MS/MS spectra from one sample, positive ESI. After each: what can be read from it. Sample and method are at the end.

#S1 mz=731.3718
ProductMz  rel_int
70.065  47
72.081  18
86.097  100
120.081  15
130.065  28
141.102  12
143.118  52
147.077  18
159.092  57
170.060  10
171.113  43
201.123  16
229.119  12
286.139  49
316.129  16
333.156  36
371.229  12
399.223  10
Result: Fragments with one fitting formula: 171.113 C8H15N2O2+, 159.092 C10H11N2+, 147.077 C5H11N2O3+, 143.118 C7H15N2O+, 130.065 C9H8N+, 120.081 C8H10N+, 86.097 C5H12N+, 72.081 C4H10N+, 70.065 C4H8N+. No confident formula. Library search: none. RT 205 s.

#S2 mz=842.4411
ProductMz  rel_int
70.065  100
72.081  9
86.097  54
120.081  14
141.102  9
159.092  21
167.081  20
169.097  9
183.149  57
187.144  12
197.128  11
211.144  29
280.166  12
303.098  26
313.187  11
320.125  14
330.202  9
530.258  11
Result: Best ion formula, uncertain: C40H60N9O11+. Another ion of the same compound would help confirm this. Confidence 0.70. RT 205 s.
Peaks: 70.065 C4H8N+; 72.081 C4H10N+; 86.097 C5H12N+; 120.081 C8H10N+; 141.102 C7H13N2O+; 159.092 C10H11N2+; 167.081 C8H11N2O2+; 169.097 C8H13N2O2+; 183.149 C10H19N2O+; 187.144 C9H19N2O2+; 197.128 C10H17N2O2+; 211.144 C11H19N2O2+; 280.166 C14H22N3O3+; 330.202 C15H28N3O5+

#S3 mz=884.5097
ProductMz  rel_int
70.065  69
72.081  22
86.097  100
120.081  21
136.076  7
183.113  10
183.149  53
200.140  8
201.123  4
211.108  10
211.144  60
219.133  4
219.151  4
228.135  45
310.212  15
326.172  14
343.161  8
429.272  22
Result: Fragments with one fitting formula: 136.076 C8H10NO+, 120.081 C8H10N+, 86.097 C5H12N+, 72.081 C4H10N+, 70.065 C4H8N+. No confident formula. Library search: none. RT 206 s.

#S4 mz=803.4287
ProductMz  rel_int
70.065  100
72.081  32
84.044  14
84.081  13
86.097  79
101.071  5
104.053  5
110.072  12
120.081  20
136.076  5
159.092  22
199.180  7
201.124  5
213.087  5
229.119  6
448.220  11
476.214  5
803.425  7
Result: Fragments with one fitting formula: 159.092 C10H11N2+, 120.081 C8H10N+, 86.097 C5H12N+, 84.081 C5H10N+, 84.044 C4H6NO+, 72.081 C4H10N+, 70.065 C4H8N+. No confident formula. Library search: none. RT 206 s.

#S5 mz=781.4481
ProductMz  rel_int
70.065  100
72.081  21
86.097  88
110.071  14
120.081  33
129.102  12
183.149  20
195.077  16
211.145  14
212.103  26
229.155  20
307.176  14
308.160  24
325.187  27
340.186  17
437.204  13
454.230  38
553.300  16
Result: Fragments with one fitting formula: 120.081 C8H10N+, 110.071 C5H8N3+, 86.097 C5H12N+, 72.081 C4H10N+, 70.065 C4H8N+. No confident formula. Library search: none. RT 207 s.

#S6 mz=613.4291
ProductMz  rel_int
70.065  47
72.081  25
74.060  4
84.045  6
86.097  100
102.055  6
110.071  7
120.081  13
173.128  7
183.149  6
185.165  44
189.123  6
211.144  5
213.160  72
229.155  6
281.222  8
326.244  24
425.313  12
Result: Fragments with one fitting formula: 120.081 C8H10N+, 110.071 C5H8N3+, 102.055 C4H8NO2+, 86.097 C5H12N+, 84.045 C4H6NO+, 72.081 C4H10N+, 70.065 C4H8N+. Tentative formulas, best first: C30H57N6O7+, score 0.12. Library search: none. RT 207 s.

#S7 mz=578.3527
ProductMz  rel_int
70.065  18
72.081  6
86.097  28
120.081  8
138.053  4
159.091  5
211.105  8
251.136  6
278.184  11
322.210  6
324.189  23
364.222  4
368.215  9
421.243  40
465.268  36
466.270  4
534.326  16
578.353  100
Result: C27H49N5NaO7+; most likely C27H49N5O7 as [M+Na]+. No structure assigned. Confidence 0.80. RT 208 s.
Peaks: 70.065 C4H8N+; 72.081 C4H10N+; 86.097 C5H12N+; 120.081 C8H10N+; 138.053 C5H9NNaO2+; 159.091 C10H11N2+; 211.105 C8H16N2NaO3+; 251.136 C11H20N2NaO3+; 421.243 C19H34N4NaO5+; 465.268 C21H38N4NaO6+; 534.326 C25H45N5NaO6+; 578.353 C27H49N5NaO7+ precursor

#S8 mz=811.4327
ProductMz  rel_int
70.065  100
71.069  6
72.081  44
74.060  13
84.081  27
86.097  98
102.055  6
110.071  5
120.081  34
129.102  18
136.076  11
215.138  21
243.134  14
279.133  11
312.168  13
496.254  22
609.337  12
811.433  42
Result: C38H60N8NaO10+; most likely C38H60N8O10 as [M+Na]+. No structure assigned. Class: Polypeptides. Another ion of the same compound would help confirm this. Confidence 0.89. RT 208 s.
Peaks: 70.065 C4H8N+; 72.081 C4H10N+; 74.060 C3H8NO+; 84.081 C5H10N+; 86.097 C5H12N+; 102.055 C4H8NO2+; 110.071 C5H8N3+; 120.081 C8H10N+; 136.076 C8H10NO+; 243.134 C11H19N2O4+; 811.433 C38H60N8NaO10+ precursor

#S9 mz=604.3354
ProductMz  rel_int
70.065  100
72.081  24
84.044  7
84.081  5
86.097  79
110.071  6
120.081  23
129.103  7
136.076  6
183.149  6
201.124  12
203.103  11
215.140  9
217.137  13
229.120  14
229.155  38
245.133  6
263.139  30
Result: Fragments with one fitting formula: 136.076 C8H10NO+, 120.081 C8H10N+, 110.071 C5H8N3+, 86.097 C5H12N+, 84.081 C5H10N+, 84.044 C4H6NO+, 72.081 C4H10N+, 70.065 C4H8N+. No confident formula. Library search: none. RT 208 s.

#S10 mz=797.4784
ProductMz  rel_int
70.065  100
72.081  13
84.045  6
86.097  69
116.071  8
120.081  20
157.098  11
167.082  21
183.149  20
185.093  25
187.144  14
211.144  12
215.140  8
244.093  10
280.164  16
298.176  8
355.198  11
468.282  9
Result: Fragments with one fitting formula: 167.082 C8H11N2O2+, 157.098 C7H13N2O2+, 120.081 C8H10N+, 116.071 C5H10NO2+, 86.097 C5H12N+, 84.045 C4H6NO+, 72.081 C4H10N+, 70.065 C4H8N+. No confident formula. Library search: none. RT 209 s.

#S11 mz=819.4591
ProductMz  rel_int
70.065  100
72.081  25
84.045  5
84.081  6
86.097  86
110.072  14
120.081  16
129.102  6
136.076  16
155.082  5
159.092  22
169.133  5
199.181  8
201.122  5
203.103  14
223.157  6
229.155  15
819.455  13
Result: Fragments with one fitting formula: 159.092 C10H11N2+, 136.076 C8H10NO+, 120.081 C8H10N+, 110.072 C5H8N3+, 86.097 C5H12N+, 84.081 C5H10N+, 72.081 C4H10N+, 70.065 C4H8N+. No confident formula. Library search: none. RT 210 s.

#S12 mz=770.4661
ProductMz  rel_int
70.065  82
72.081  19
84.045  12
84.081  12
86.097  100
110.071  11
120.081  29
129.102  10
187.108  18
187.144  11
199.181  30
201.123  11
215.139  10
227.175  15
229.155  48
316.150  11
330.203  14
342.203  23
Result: Fragments with one fitting formula: 120.081 C8H10N+, 110.071 C5H8N3+, 86.097 C5H12N+, 84.081 C5H10N+, 84.045 C4H6NO+, 72.081 C4H10N+, 70.065 C4H8N+. No confident formula. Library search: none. RT 210 s.

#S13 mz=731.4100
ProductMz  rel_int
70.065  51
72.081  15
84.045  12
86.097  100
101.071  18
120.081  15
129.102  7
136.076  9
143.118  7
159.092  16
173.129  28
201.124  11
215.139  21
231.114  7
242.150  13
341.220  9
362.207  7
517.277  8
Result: Best ion formula, uncertain: C35H55N8O9+. A better scan would help confirm this. Confidence 0.64. RT 210 s.
Ranked candidates for C35H54N8O9 [M+H]+: 0.15 CC(C)CC(N)C(=O)N1CCCC1C(=O)NC(Cc1ccccc1)C(=O)NC(CC(N)=O)C(=O)NC(CCC(N)=O)C(=O)NC(CC(C)C)C(=O)O; 0.85 not listed
Peaks: 70.065 C4H8N+; 72.081 C4H10N+; 84.045 C4H6NO+; 86.097 C5H12N+; 101.071 C4H9N2O+; 120.081 C8H10N+; 136.076 C8H10NO+; 143.118 C7H15N2O+; 159.092 C10H11N2+; 173.129 C8H17N2O2+; 201.124 C9H17N2O3+; 215.139 C10H19N2O3+; 231.114 C13H15N2O2+; 242.150 C11H20N3O3+; 341.220 C17H25N8+; 362.207 C19H28N3O4+; 517.277 C25H37N6O6+

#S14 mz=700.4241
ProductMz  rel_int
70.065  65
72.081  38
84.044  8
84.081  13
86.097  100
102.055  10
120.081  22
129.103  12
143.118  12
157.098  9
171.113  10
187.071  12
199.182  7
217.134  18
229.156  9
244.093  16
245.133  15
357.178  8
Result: Best ion formula, uncertain: C32H58N7O10+. A better scan would help confirm this. Confidence 0.76. RT 211 s.
Peaks: 70.065 C4H8N+; 72.081 C4H10N+; 84.044 C4H6NO+; 84.081 C5H10N+; 86.097 C5H12N+; 102.055 C4H8NO2+; 120.081 C8H10N+; 143.118 C7H15N2O+; 157.098 C7H13N2O2+; 171.113 C8H15N2O2+; 187.071 C7H11N2O4+; 199.182 C11H23N2O+; 217.134 C13H17N2O+; 229.156 C11H21N2O3+; 244.093 C9H14N3O5+; 245.133 C19H17+; 357.178 C15H25N4O6+

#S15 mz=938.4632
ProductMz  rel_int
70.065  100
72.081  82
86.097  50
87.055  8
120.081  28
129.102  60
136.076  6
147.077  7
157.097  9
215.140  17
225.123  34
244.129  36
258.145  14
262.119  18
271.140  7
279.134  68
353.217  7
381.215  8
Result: Fragments with one fitting formula: 157.097 C7H13N2O2+, 147.077 C5H11N2O3+, 136.076 C8H10NO+, 120.081 C8H10N+, 87.055 C3H7N2O+, 86.097 C5H12N+, 72.081 C4H10N+, 70.065 C4H8N+. No confident formula. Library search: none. RT 211 s.

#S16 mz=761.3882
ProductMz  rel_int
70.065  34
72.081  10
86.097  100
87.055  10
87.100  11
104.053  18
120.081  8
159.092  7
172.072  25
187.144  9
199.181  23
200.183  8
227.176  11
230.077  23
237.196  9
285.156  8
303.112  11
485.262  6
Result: Fragments with one fitting formula: 172.072 C6H10N3O3+, 159.092 C10H11N2+, 120.081 C8H10N+, 87.055 C3H7N2O+, 86.097 C5H12N+, 72.081 C4H10N+, 70.065 C4H8N+. No confident formula. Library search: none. RT 214 s.

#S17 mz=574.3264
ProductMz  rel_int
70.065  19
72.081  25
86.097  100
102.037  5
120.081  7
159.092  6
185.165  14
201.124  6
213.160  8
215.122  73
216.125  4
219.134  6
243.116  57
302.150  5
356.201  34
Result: Best ion formula, uncertain: C26H48N5O7S+. Confidence 0.76. RT 214 s.
Peaks: 70.065 C4H8N+; 72.081 C4H10N+; 86.097 C5H12N+; 102.037 C4H8NS+; 120.081 C8H10N+; 159.092 C10H11N2+; 185.165 C10H21N2O+; 201.124 C9H17N2O3+; 213.160 C11H21N2O2+; 215.122 C10H19N2OS+; 219.134 C9H19N2O4+; 356.201 C17H30N3O3S+

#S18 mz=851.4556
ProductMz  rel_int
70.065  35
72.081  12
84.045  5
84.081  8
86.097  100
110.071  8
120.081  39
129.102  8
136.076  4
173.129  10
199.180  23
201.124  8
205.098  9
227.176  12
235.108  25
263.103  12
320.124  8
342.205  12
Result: Fragments with one fitting formula: 120.081 C8H10N+, 110.071 C5H8N3+, 86.097 C5H12N+, 84.081 C5H10N+, 72.081 C4H10N+, 70.065 C4H8N+. No confident formula. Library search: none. RT 214 s.

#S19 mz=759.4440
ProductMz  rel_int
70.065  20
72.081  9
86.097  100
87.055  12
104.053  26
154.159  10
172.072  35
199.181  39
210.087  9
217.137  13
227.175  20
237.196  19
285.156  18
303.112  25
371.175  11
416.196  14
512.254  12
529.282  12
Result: Fragments with one fitting formula: 172.072 C6H10N3O3+, 154.159 C10H20N+, 87.055 C3H7N2O+, 86.097 C5H12N+, 72.081 C4H10N+, 70.065 C4H8N+. No confident formula. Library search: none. RT 215 s.

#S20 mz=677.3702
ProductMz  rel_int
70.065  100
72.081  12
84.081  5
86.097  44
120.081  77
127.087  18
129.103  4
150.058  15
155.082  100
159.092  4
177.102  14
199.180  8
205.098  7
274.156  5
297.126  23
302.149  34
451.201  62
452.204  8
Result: Best ion formula, uncertain: C33H53N6O7S+. Confidence 0.62. RT 215 s.
Peaks: 70.065 C4H8N+; 72.081 C4H10N+; 84.081 C5H10N+; 86.097 C5H12N+; 120.081 C8H10N+; 127.087 C6H11N2O+; 150.058 C5H12NO2S+; 155.082 C7H11N2O2+; 159.092 C10H11N2+; 177.102 C10H13N2O+; 199.180 C11H23N2O+; 205.098 C11H13N2O2+; 274.156 C15H20N3O2+; 451.201 C21H31N4O5S+

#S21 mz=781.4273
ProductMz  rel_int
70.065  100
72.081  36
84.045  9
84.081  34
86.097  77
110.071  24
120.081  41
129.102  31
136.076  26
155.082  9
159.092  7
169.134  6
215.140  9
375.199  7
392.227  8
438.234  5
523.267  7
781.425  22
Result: Fragments with one fitting formula: 169.134 C9H17N2O+, 159.092 C10H11N2+, 136.076 C8H10NO+, 120.081 C8H10N+, 110.071 C5H8N3+, 86.097 C5H12N+, 84.081 C5H10N+, 84.045 C4H6NO+, 72.081 C4H10N+, 70.065 C4H8N+. No confident formula. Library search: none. RT 216 s.

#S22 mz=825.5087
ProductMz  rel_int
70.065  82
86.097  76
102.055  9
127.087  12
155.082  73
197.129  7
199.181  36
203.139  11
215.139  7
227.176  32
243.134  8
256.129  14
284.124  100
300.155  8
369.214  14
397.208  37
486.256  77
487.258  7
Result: Best ion formula, uncertain: C39H69N8O11+. Confidence 0.77. RT 216 s.
Peaks: 70.065 C4H8N+; 86.097 C5H12N+; 102.055 C4H8NO2+; 127.087 C6H11N2O+; 155.082 C7H11N2O2+; 197.129 C10H17N2O2+; 199.181 C11H23N2O+; 203.139 C9H19N2O3+; 215.139 C10H19N2O3+; 227.176 C12H23N2O2+; 243.134 C11H19N2O4+; 256.129 C11H18N3O4+; 284.124 C12H18N3O5+; 300.155 C13H22N3O5+; 486.256 C21H36N5O8+

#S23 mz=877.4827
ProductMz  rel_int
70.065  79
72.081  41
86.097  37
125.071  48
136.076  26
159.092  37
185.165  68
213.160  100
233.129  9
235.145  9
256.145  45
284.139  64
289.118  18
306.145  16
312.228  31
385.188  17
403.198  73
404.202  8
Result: [M+H]+ of C45H64N8O10; probably Spinorphin, CC(C)CC(N)C(=O)NC(C(=O)NC(C(=O)NC(Cc1ccc(O)cc1)C(=O)N1CCCC1C(=O)NC(Cc1c[nH]c2ccccc12)C(=O)NC(C(=O)O)C(C)O)C(C)C)C(C)C or a near isomer. Class: Polypeptides. Confidence 0.72. RT 216 s.
Ranked candidates for C45H64N8O10 [M+H]+: 0.72 Spinorphin, CC(C)CC(N)C(=O)NC(C(=O)NC(C(=O)NC(Cc1ccc(O)cc1)C(=O)N1CCCC1C(=O)NC(Cc1c[nH]c2ccccc12)C(=O)NC(C(=O)O)C(C)O)C(C)C)C(C)C; 0.28 not listed
Peaks: 70.065 C4H8N+; 72.081 C4H10N+; 86.097 C5H12N+; 125.071 C6H9N2O+; 136.076 C8H10NO+; 159.092 C10H11N2+; 185.165 C10H21N2O+; 213.160 C11H21N2O2+; 233.129 C13H17N2O2+; 235.145 C13H19N2O2+; 256.145 C15H18N3O+; 284.139 C16H18N3O2+; 289.118 C15H17N2O4+; 312.228 C16H30N3O3+

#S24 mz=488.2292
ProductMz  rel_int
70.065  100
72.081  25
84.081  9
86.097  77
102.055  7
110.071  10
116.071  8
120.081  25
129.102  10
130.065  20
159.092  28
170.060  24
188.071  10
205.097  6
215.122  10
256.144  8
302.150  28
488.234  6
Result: [M+H]+ of C27H29N5O4; probably NC(Cc1c[nH]c2ccccc12)C(=O)N1CCCC1C(=O)NC(Cc1c[nH]c2ccccc12)C(=O)O or a near isomer. Confidence 0.71. RT 217 s.
Ranked candidates for C27H29N5O4 [M+H]+: 0.71 NC(Cc1c[nH]c2ccccc12)C(=O)N1CCCC1C(=O)NC(Cc1c[nH]c2ccccc12)C(=O)O; 0.29 not listed
Peaks: 70.065 C4H8N+; 72.081 C4H10N+; 84.081 C5H10N+; 86.097 C5H12N+; 102.055 C4H8NO2+; 110.071 C5H8N3+; 116.071 C5H10NO2+; 120.081 C8H10N+; 130.065 C9H8N+; 159.092 C10H11N2+; 170.060 C11H8NO+; 188.071 C11H10NO2+; 205.097 C11H13N2O2+; 256.144 C15H18N3O+; 302.150 C16H20N3O3+; 488.234 C27H30N5O4+ precursor

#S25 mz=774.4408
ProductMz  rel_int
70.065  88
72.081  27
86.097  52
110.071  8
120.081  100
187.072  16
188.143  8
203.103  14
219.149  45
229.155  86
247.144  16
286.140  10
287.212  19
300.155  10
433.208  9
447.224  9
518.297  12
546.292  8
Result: C38H60N7O10+; most likely C38H59N7O10 as [M+H]+. No structure assigned. Confidence 0.88. RT 218 s.
Peaks: 70.065 C4H8N+; 72.081 C4H10N+; 86.097 C5H12N+; 110.071 C5H8N3+; 120.081 C8H10N+; 187.072 C7H11N2O4+; 188.143 C13H18N+; 203.103 C8H15N2O4+; 219.149 C13H19N2O+; 229.155 C11H21N2O3+; 247.144 C14H19N2O2+; 286.140 C12H20N3O5+; 287.212 C18H27N2O+; 300.155 C13H22N3O5+; 546.292 C27H40N5O7+

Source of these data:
Sample origin: Mus musculus
Mass spectrometer: Q Exactive
Run details: method: reverse phase C18, positive ESI, Q Exactive; extract: methanol-water (1:1); material: duodenum
Title: ABX 3D Mouse Plates 1-16
Tags: 3DMouse
MassIVE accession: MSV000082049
